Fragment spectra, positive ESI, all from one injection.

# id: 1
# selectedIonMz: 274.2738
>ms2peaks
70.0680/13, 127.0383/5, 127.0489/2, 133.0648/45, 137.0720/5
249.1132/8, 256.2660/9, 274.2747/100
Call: Best ion formula, uncertain: C16H36NO2+. It comes off at 78 s.

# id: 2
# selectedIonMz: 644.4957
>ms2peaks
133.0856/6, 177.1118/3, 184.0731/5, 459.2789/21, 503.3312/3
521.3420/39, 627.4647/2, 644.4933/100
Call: Best ion formula, uncertain: C32H70NO11+. A better scan would help confirm this. It comes off at 89 s.

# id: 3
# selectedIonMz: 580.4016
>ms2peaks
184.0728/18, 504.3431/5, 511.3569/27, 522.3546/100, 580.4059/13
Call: Candidate ion formulas, none certain: C36H54NO5+ (score 0.08, explains 95%). It comes off at 113 s.

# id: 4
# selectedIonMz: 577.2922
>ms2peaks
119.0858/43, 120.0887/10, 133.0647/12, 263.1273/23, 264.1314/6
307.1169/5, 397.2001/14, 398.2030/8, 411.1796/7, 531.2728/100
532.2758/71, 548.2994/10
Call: Mass differences fit CH3NO to 532.2758. Low-mass fragments fit 119.0858 C9H11+. It comes off at 130 s.

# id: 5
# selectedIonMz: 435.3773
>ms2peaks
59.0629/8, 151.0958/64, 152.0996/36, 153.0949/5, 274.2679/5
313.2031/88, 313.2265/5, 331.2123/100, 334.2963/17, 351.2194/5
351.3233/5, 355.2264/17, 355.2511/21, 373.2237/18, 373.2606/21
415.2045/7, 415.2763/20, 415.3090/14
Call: Ion formula C23H51N2O5+; adduct and structure open. Another ion of the same compound would help confirm this. Some main peaks are unassigned, so the spectrum may be mixed. It comes off at 137 s.

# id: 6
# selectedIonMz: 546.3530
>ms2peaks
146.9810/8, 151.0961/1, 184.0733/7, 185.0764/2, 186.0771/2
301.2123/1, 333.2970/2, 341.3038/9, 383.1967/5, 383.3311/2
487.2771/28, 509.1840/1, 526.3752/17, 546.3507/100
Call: Tentatively the lipid LPC 18:0 or its isomer PC O-18:0 (C26H54NO7P, [M+Na]+). A better scan would help confirm this. (p = 0.70). It comes off at 139 s.
Peak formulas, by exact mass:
- m/z 546.3507 C26H54NNaO7P+ (precursor)
- m/z 487.2771 C23H45NaO7P+ (C3H9N lost)
- m/z 341.3038 C21H41O3+
- m/z 333.2970 C19H41O4+
- m/z 151.0961 C6H15O4+
- m/z 146.9810 C2H5NaO4P+

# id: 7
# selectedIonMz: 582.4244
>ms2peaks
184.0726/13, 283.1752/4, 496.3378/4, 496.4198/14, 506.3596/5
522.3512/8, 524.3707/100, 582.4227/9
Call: Candidate ion formulas, none certain: C35H56N3O4+ (score 0.13, explains 91%). It comes off at 147 s.

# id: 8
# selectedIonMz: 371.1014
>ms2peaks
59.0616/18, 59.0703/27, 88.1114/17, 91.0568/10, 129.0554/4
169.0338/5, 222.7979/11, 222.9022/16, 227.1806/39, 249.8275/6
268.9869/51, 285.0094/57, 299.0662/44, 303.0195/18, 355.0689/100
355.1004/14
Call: Low-mass fragments fit 88.1114 C5H14N+, 59.0616 C2H7N2+. It comes off at 179 s.

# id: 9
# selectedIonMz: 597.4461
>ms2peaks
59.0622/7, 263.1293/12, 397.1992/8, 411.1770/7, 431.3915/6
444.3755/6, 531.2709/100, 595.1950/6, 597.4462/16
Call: Best ion formula, uncertain: C36H62NaO5+. Another ion of the same compound would help confirm this. Some main peaks are unassigned, so the spectrum may be mixed. It comes off at 182 s.

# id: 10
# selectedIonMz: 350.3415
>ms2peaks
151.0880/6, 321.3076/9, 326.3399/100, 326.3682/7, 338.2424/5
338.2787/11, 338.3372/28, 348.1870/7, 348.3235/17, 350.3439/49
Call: Candidate ion formulas, none certain: C23H44NO+ (score 0.50, explains 37%). It comes off at 263 s.

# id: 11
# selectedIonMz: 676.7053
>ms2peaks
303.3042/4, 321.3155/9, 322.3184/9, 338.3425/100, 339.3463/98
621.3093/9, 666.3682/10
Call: Candidate ion formulas, none certain: C44H90N3O+ (score 0.17, explains 69%). It comes off at 276 s.

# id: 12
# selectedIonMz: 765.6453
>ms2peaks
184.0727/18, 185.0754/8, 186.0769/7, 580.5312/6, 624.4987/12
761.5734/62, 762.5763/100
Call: Best ion formula, uncertain: C42H90N2O7P+. Some main peaks are unassigned, so the spectrum may be mixed. It comes off at 382 s.

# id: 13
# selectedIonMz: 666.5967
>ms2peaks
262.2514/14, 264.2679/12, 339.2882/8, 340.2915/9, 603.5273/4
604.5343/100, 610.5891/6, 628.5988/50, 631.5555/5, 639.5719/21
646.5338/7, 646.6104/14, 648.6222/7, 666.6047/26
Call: Best ion formula, uncertain: C41H80NO5+. It comes off at 493 s.

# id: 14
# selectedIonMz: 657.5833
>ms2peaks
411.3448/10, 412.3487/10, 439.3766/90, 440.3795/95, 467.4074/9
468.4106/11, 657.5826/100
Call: Ion formula C39H78NO6+; adduct and structure open. What was isolated is the M+1 isotope of that ion. It comes off at 524 s.

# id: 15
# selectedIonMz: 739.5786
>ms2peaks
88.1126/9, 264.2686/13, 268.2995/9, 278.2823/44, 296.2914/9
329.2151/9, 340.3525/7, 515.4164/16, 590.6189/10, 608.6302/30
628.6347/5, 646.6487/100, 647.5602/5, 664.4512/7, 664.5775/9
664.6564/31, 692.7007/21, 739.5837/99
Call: Best ion formula, uncertain: C45H80NaO6+. Another ion of the same compound would help confirm this. Some main peaks are unassigned, so the spectrum may be mixed. It comes off at 541 s.

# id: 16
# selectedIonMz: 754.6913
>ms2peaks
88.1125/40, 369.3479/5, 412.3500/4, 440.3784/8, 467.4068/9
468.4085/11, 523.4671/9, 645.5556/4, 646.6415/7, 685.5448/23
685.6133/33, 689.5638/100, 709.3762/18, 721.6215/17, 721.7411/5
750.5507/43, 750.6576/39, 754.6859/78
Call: Best ion formula, uncertain: C46H92NO6+. Some main peaks are unassigned, so the spectrum may be mixed. It comes off at 549 s.

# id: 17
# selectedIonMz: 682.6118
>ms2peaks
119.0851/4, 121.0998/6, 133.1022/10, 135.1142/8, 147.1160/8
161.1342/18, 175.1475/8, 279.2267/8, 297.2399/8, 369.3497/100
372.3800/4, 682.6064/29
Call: Probably CE 18:2;O, C45H76O3, as [M+NH4]+. (p = 0.88). It comes off at 594 s.
Peak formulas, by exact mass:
- m/z 682.6064 C45H80NO3+ (precursor)
- m/z 372.3800 C23H50NO2+
- m/z 369.3497 C27H45+
- m/z 297.2399 C18H33O3+
- m/z 175.1475 C13H19+
- m/z 147.1160 C11H15+
- m/z 133.1022 C10H13+
- m/z 121.0998 C9H13+
- m/z 119.0851 C9H11+

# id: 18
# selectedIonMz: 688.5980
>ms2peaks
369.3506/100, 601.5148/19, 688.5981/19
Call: Best ion formula, uncertain: C45H79NNaO2+. Another ion of the same compound would help confirm this. (p = 0.89). It comes off at 628 s.

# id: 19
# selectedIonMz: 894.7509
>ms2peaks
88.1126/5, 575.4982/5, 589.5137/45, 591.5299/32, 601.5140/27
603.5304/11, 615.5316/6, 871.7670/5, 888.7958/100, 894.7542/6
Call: Best ion formula, uncertain: C57H100NO6+. (p = 0.75). It comes off at 636 s.
Peak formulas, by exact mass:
- m/z 894.7542 C57H100NO6+ (precursor)
- m/z 615.5316 C40H71O4+
- m/z 603.5304 C39H71O4+
- m/z 601.5140 C39H69O4+
- m/z 591.5299 C38H71O4+
- m/z 589.5137 C38H69O4+
- m/z 575.4982 C37H67O4+

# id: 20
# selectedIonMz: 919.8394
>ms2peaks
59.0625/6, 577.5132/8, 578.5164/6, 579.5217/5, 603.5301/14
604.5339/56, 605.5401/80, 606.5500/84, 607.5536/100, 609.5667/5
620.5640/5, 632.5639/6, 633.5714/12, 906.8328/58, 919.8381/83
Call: Best ion formula, uncertain: C58H112NO6+. What was isolated is the M+1 isotope of that ion. (p = 0.53). It comes off at 652 s.

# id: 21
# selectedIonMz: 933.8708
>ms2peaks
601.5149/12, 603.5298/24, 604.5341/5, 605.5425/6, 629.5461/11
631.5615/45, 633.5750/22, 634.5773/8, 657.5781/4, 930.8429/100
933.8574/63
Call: Best ion formula, uncertain: C59H114NO6+. What was isolated is the M+1 isotope of that ion. It comes off at 657 s.

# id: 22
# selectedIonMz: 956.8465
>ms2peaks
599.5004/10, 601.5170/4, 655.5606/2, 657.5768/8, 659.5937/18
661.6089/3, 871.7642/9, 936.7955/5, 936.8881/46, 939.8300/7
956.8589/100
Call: Best ion formula, uncertain: C61H112NO6+. What was isolated is the M+2 isotope of that ion. It comes off at 660 s.

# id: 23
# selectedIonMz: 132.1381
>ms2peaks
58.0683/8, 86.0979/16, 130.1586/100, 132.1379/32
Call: Mass differences fit C2H6O to 86.0979. It comes off at 674 s.

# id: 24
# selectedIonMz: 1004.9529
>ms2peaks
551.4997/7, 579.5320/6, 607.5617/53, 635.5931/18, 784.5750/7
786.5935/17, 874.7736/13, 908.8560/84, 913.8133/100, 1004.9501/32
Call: Best ion formula, uncertain: C64H126NO6+. Class: Glycerolipids. (p = 0.83). It comes off at 681 s.
Peak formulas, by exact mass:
- m/z 1004.9501 C64H126NO6+ (precursor)
- m/z 635.5931 C41H79O4+
- m/z 607.5617 C39H75O4+
- m/z 579.5320 C37H71O4+

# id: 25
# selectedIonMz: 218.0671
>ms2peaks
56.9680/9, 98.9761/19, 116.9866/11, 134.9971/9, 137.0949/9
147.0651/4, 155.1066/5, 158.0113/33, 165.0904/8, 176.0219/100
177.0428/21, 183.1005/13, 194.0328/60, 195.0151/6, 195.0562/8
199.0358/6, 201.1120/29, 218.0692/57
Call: Probably not a sample metabolite as such: calcium adduct ion, CaC5H14N4O3+. (p = 0.59). It comes off at 765 s.

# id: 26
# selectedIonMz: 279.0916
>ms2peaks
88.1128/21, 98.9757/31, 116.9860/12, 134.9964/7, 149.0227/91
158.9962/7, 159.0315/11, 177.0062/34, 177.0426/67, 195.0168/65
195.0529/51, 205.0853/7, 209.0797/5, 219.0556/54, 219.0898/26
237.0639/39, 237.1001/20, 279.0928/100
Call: Probably not a sample metabolite as such: calcium adduct ion, CaC10H23O4S+. (p = 0.68). It comes off at 883 s.

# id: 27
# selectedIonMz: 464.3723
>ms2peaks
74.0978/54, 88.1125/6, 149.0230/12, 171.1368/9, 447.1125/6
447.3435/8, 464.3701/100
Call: Best ion formula, uncertain: C28H50NO4+. It comes off at 968 s.

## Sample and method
Sample metadata: run type: pooled QC
Data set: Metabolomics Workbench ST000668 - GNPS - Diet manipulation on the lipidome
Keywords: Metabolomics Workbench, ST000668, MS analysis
